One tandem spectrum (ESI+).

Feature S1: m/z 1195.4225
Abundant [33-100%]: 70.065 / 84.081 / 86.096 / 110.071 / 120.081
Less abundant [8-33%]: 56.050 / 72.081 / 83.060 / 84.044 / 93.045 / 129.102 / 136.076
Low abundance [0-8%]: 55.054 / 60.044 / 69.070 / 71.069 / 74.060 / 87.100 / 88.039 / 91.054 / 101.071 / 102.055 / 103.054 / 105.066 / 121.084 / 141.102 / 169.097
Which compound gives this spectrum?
By mass alone: 136.076 C8H10NO+, 129.102 C6H13N2O+, 120.081 C8H10N+, 110.071 C5H8N3+, 103.054 C8H7+, 102.055 C4H8NO2+, 93.045 C5H5N2+, 91.054 C7H7+, 86.096 C5H12N+, 84.081 C5H10N+, 84.044 C4H6NO+, 83.060 C4H7N2+, 72.081 C4H10N+, 70.065 C4H8N+, 69.070 C5H9+, 60.044 C2H6NO+, 56.050 C3H6N+, 55.054 C4H7+. Often a marker: 136.076 (tyrosine immonium), 120.081 (phenylalanine immonium), 110.071 (histidine immonium); isomers are possible. No formula scored well. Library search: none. Eluted at 4.7 min.

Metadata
Organism or sample type: Mus musculus
MS platform: Q Exactive
Run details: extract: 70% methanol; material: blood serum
Project: BAAT knockout mouse metabolome
